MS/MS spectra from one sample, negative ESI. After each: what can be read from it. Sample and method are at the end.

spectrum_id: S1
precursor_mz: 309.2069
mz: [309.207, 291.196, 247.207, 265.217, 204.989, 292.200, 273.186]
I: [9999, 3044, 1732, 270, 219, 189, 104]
A weak lead: FA 18:3;O2, C18H30O4, [M-H]-. Confidence 0.50.
Peak assignments: m/z 247.207 C17H27O-; m/z 265.217 C17H29O2-; m/z 291.196 C18H27O3-; m/z 309.207 precursor

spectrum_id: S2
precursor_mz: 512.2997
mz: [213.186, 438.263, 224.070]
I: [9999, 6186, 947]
A weak lead: LPC 14:0, C22H46NO7P, [M+HCOO]-. Confidence 0.69.
Peak assignments: m/z 213.186 C13H25O2-; m/z 224.070 C7H15NO5P-; m/z 438.263 C20H41NO7P-

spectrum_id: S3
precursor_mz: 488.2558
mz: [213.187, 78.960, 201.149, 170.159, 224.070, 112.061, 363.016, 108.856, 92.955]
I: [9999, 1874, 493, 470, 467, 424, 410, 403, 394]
Formula candidates: C20H44NO8P2- (score 0.23, explains 65%).

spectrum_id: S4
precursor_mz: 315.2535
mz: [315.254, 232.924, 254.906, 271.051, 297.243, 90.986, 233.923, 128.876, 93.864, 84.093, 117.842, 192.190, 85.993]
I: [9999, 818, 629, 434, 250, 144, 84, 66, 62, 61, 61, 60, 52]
Ion formula probably C18H35O4-.

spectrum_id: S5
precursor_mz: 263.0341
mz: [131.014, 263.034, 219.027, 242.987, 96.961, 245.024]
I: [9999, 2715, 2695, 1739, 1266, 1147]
Possibly a dimer of the ion at 131.014. Formula candidates: C8H11N2O6S- (score 0.38, explains 45%). Mass differences fit H2O to 245.024.

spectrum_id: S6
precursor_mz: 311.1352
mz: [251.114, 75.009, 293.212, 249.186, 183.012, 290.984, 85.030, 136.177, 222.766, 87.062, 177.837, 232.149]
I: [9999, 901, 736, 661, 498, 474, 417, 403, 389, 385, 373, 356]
Formula candidates: C12H23O9- (score 0.46, explains 44%). Mass differences fit C2H4O2 to 251.114.

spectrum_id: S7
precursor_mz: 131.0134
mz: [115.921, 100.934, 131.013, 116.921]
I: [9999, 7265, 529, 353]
Likely inorganic or metal-containing ion. Confidence 0.80.

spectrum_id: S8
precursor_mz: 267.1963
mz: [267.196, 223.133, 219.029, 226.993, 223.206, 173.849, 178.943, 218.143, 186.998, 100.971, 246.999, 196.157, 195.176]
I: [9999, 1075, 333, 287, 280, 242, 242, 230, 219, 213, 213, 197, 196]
Ion C16H27O3-, likely [M-H]- of C16H28O3; structure open.

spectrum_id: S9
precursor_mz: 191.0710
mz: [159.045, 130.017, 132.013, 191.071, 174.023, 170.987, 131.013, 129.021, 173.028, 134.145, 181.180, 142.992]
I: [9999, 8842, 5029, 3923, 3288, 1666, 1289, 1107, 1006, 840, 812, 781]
Ion C11H11O3-, likely [M-H]- of C11H12O3; structure open. Some main peaks are unassigned, so the spectrum may be mixed.

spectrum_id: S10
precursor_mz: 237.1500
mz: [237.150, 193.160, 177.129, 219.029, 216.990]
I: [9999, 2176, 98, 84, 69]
Ion C14H21O3-, likely [M-H]- of C14H22O3; structure open. Confidence 0.86.
Peak assignments: m/z 177.129 C12H17O-; m/z 193.160 C13H21O-; m/z 237.150 precursor

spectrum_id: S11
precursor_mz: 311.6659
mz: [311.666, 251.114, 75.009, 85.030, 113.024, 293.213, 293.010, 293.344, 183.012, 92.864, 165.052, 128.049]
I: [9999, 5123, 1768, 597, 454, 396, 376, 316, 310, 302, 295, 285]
No annotation.

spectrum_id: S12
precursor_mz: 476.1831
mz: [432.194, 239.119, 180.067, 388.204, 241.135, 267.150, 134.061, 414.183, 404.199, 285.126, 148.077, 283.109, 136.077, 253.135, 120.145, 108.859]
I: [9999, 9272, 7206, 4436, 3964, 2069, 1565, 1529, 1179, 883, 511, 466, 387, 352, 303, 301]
Formula candidates: C24H31NO7P- (score 0.47, explains 89%). Mass differences fit CO2 to 432.194.

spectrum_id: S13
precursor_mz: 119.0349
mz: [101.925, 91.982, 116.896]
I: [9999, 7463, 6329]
Ion formula C4H7O4-; adduct and structure open.

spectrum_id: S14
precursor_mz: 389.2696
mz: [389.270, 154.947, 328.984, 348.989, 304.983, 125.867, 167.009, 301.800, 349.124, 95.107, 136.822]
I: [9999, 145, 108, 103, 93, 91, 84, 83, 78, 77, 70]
Ion formula probably C24H37O4-.

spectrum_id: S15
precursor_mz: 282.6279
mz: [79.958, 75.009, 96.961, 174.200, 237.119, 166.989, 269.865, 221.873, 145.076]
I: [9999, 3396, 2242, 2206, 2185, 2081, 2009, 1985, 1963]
Unknown.

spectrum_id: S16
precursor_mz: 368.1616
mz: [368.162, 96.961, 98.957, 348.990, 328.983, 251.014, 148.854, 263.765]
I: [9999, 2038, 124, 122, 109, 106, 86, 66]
Ion formula probably C20H22N3O4-.
